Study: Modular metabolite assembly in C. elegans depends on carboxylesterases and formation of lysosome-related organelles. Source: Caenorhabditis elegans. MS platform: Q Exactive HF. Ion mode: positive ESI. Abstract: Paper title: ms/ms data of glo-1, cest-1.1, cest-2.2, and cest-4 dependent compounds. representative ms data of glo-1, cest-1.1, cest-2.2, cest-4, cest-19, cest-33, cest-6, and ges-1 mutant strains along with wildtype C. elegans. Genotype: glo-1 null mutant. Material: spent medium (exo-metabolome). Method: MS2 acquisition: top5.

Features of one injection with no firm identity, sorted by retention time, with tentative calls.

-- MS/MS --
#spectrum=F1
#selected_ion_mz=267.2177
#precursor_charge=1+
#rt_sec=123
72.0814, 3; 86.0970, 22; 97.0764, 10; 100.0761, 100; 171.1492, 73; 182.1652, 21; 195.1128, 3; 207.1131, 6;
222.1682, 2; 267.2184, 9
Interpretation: Small ions: 100.0761 C5H10NO+, 97.0764 C5H9N2+, 86.0970 C5H12N+. Often a marker: 86.0970 (leucine or isoleucine immonium); isomers are possible.

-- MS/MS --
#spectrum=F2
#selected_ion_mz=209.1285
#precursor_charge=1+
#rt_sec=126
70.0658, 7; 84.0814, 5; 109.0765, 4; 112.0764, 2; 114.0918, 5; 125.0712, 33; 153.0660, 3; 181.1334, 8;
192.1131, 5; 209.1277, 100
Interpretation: Candidate ion formulas, none certain: C11H17N2O2+ (63% of fragment height). Top candidate: [M+H]+ of C11H16N2O2. Assuming C11H17N2O2+: main product ions: 181.1334 C10H17N2O+, 153.0660 C7H9N2O2+, 125.0712 C6H9N2O+, 114.0918 C6H12NO+, 112.0764 C6H10NO+, 109.0765 C6H9N2+, 84.0814 C5H10N+, 70.0658 C4H8N+. Mass differences fit CO to 181.1334.

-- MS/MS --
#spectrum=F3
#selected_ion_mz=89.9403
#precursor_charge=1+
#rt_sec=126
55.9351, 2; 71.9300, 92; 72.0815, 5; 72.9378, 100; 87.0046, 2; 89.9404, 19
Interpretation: Reads as inorganic or metal-containing ion.

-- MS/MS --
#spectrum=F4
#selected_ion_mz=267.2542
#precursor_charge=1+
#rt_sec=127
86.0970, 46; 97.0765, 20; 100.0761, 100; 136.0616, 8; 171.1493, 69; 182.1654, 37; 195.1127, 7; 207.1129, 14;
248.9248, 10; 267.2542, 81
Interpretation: Small ions: 97.0765 C5H9N2+, 86.0970 C5H12N+. Often a marker: 86.0970 (leucine or isoleucine immonium); isomers are possible.

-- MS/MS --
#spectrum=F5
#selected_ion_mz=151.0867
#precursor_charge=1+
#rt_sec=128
70.0657, 1 <C4H8N+ (loss of C4H3NO)>; 72.9380, 2; 92.9008, 2; 109.0763, 3 <C6H9N2+ (loss of C2H2O)>; 123.0919, 20 <C7H11N2+ (loss of CO)>; 132.9314, 1; 132.9584, 2; 132.9698, 1;
133.9270, 3; 151.0868, 100 <C8H11N2O+ (precursor)>
Interpretation: Likely formula C8H10N2O ([M+H]+, ion C8H11N2O+).

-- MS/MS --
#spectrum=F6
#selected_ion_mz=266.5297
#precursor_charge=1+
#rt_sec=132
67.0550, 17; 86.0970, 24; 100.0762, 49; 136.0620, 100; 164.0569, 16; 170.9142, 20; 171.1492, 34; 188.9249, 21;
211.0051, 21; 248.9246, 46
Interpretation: No confident match or formula.

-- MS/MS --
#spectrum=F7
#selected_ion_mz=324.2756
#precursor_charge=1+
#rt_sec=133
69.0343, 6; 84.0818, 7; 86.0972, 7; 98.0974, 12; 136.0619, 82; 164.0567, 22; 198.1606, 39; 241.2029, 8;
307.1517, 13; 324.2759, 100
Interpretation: Small ions: 86.0972 C5H12N+, 69.0343 C4H5O+.

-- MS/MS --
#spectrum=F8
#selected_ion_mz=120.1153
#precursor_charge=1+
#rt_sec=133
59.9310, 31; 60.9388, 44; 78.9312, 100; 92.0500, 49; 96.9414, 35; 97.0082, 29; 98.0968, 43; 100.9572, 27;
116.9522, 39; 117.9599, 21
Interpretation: No confident match or formula.

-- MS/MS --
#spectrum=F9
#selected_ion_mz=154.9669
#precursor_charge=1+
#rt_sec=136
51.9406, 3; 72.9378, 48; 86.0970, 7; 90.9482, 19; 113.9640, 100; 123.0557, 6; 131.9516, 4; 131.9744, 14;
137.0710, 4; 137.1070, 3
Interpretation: Reads as inorganic or metal-containing ion.

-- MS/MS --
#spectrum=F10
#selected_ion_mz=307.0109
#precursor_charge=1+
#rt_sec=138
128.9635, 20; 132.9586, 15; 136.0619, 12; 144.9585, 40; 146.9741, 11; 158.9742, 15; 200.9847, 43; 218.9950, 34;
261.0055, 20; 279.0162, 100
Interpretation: Candidate ion formulas, none certain: C8H14NaO7P2+ (81% of fragment height). Mass differences fit CO to 279.0162, CH2O2 to 261.0055, C6H10O5 to 144.9585.

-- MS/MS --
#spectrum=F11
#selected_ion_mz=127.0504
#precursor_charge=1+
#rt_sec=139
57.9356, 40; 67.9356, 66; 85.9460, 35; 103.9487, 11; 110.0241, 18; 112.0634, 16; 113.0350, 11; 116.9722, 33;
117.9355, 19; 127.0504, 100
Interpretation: Best ion formula, uncertain: C5H7N2O2+.

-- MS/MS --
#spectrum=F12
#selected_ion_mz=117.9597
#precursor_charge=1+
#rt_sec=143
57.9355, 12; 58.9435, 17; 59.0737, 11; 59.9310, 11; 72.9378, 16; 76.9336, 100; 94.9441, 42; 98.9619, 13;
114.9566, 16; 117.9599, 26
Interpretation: Reads as inorganic or metal-containing ion.

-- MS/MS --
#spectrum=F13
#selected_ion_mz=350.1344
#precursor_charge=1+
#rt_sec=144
150.0552, 29 <C8H8NO2+>; 152.0710, 66 <C8H10NO2+ (loss of C8H10N2O4)>; 235.1075, 56; 249.0878, 22 <C12H13N2O4+ (loss of C4H7NO2)>; 252.1105, 17; 253.1185, 52 <C12H17N2O4+ (loss of C4H3NO2)>; 272.1028, 27; 290.1140, 16 <C14H16N3O4+ (loss of C2H4O2)>;
332.1237, 45; 350.1346, 100 <C16H20N3O6+ (precursor)>
Interpretation: Best ion formula, uncertain: C16H20N3O6+.

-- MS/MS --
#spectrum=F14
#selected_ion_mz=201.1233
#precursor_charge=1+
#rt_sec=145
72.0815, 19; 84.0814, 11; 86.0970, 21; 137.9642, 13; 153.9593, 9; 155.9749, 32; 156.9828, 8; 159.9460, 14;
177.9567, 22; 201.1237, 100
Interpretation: Best ion formula, uncertain: C9H17N2O3+.

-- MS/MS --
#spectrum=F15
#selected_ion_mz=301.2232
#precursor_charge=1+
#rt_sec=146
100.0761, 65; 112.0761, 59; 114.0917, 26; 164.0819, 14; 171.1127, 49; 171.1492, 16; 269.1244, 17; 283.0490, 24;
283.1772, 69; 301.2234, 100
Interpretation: Small ions: 114.0917 C6H12NO+, 112.0761 C6H10NO+, 100.0761 C5H10NO+.

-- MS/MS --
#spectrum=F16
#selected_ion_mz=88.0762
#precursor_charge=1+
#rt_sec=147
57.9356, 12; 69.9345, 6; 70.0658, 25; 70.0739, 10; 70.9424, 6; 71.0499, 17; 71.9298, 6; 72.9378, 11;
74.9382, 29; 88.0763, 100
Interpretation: Mass differences fit NH3 to 71.0499, H2O to 70.0658. Small ions: 71.0499 C4H7O+, 70.0658 C4H8N+. Often a marker: 70.0658 (proline immonium); isomers are possible.

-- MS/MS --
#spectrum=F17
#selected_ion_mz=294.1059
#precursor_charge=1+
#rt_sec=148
84.0814, 4; 86.0972, 8 <C5H12N+>; 100.0762, 4; 132.1029, 4 <C6H14NO2+ (loss of C5H3N2NaO3)>; 148.0484, 100 <C5H7N3NaO+ (loss of C6H10O4)>; 188.1768, 7; 230.1386, 10; 258.1338, 7;
276.1428, 6; 294.1052, 22 <C11H17N3NaO5+ (precursor)>
Interpretation: Best ion formula, uncertain: C11H17N3NaO5+.
Ranked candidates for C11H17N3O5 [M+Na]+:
  25% 2'-O-Methyl-5-methylcytidine, COC1C(O)C(CO)OC1n1cc(C)c(N)nc1=O
  75% not listed

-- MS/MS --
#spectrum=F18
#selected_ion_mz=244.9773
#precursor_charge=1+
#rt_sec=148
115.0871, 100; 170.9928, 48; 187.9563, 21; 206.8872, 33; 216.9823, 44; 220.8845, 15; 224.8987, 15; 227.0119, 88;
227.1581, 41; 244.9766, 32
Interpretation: Mass differences fit CO to 216.9823.

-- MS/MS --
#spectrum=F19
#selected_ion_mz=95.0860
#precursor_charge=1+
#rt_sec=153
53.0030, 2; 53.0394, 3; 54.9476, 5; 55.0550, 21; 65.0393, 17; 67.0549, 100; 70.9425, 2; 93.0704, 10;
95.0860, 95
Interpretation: Mass differences fit C2H4 to 67.0549. Small ions: 93.0704 C7H9+, 67.0549 C5H7+, 65.0393 C5H5+.

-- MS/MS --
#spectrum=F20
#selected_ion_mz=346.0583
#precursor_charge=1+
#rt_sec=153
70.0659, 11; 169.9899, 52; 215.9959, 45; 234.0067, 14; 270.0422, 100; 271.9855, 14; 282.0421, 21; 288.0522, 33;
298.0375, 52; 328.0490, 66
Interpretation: Mass differences fit H2O to 328.0490. Small ions: 70.0659 C4H8N+.

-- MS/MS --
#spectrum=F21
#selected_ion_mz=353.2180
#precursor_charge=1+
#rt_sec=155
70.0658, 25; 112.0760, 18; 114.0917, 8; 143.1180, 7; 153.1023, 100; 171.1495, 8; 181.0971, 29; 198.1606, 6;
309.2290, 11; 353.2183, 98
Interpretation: Mass differences fit CO2 to 309.2290. Small ions: 171.1495 C9H19N2O+, 114.0917 C6H12NO+, 112.0760 C6H10NO+, 70.0658 C4H8N+. Often a marker: 70.0658 (proline immonium); isomers are possible.

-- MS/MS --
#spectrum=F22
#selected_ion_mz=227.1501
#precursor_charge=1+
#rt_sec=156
70.0659, 100 <C4H8N+ (loss of C6H11N3O2)>; 72.0816, 4; 86.0972, 7 <C5H12N+ (loss of C5H7N3O2)>; 99.0449, 4; 112.0874, 58 <C5H10N3+ (loss of C5H9NO2)>; 114.0553, 22 <C5H8NO2+ (loss of C5H11N3)>; 141.1386, 3; 183.1611, 3;
209.1301, 4; 210.1319, 6
Interpretation: Likely formula C10H18N4O2 ([M+H]+, ion C10H19N4O2+).

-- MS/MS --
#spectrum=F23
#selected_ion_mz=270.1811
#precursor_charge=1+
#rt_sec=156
72.0815, 5 <C4H10N+ (loss of C9H14N2O3)>; 114.0917, 46 <C6H12NO+ (loss of C7H12N2O2)>; 125.0711, 5 <C6H9N2O+ (loss of C7H15NO2)>; 128.1071, 5 <C7H14NO+ (loss of C6H10N2O2)>; 140.0707, 55 <C7H10NO2+ (loss of C6H14N2O)>; 193.0973, 8 <C10H13N2O2+ (loss of C3H11NO)>; 211.1441, 7 <C11H19N2O2+ (loss of C2H5NO)>; 252.1451, 7;
252.1701, 31; 270.1811, 100 <C13H24N3O3+ (precursor)>
Interpretation: Best ion formula, uncertain: C13H24N3O3+. This ion alone may not settle the call.

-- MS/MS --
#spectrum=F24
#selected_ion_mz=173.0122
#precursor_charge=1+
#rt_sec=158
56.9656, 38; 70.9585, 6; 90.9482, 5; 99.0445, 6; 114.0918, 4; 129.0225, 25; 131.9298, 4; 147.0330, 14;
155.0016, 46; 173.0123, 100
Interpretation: Mass differences fit H2O to 155.0016, CO2 to 129.0225.

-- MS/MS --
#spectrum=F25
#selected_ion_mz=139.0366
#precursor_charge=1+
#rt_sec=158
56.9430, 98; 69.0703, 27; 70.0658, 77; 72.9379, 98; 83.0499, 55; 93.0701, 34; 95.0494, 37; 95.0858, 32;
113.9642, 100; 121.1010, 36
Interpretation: Small ions: 83.0499 C5H7O+.

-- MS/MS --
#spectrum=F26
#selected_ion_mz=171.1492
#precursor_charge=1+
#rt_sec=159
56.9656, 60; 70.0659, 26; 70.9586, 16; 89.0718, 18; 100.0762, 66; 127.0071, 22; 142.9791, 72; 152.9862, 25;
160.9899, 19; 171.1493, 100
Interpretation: Best ion formula, uncertain: C9H19N2O+.

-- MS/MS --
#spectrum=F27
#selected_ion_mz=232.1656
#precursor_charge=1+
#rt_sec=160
84.0814, 38 <C5H10N+ (loss of C5H12N2O3)>; 86.0970, 18 <C5H12N+ (loss of C5H10N2O3)>; 99.0557, 6 <C4H7N2O+ (loss of C6H15NO2)>; 116.0708, 4 <C5H10NO2+ (loss of C5H12N2O)>; 117.9599, 5; 155.1181, 100 <C8H15N2O+ (loss of C2H7NO2)>; 172.1447, 13 <C8H18N3O+ (loss of C2H4O2)>; 182.1290, 42 <C9H16N3O+ (loss of CH6O2)>;
183.1129, 17 <C9H15N2O2+ (loss of CH7NO)>; 200.1396, 15 <C9H18N3O2+ (loss of CH4O)>
Interpretation: Best ion formula, uncertain: C10H22N3O3+.

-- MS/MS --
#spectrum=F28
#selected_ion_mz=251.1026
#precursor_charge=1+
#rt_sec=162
60.0452, 20 <C2H6NO+ (loss of C10H9NO3)>; 98.9847, 37; 107.0496, 47 <C7H7O+ (loss of C5H8N2O3)>; 113.9641, 26; 136.0758, 100 <C8H10NO+ (loss of C4H5NO3)>; 145.0608, 31 <C5H9N2O3+ (loss of C7H6O)>; 178.0860, 22 <C10H12NO2+ (loss of C2H3NO2)>; 179.1152, 17;
223.1080, 47 <C11H15N2O3+ (loss of CO)>; 251.1020, 34 <C12H15N2O4+ (precursor)>
Interpretation: Likely formula C12H14N2O4 ([M+H]+, ion C12H15N2O4+).
Ranked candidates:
  27% Cyclo-(D-seryl-tyrosyl), O=C1NC(Cc2ccc(O)cc2)C(=O)NC1CO as [M+H]+
  5% Ser-Tyr, NC(CO)C(=O)NC(Cc1ccc(O)cc1)C(=O)O as [M+H-H2O]+
  68% not listed

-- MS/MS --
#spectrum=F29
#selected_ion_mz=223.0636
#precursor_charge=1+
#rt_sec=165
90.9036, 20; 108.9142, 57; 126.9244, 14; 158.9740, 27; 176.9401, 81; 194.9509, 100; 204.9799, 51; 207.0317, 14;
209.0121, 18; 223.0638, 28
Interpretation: Unknown.

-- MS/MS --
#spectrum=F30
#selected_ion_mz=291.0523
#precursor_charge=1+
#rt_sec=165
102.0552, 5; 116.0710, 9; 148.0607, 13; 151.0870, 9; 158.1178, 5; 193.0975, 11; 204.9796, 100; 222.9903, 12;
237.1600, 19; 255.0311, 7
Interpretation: Candidate ion formulas, none certain: C5H16N4O6PS+ (75% of fragment height). Top candidate: [M+H]+ of C5H15N4O6PS. Mass differences fit C5H8 to 222.9903.
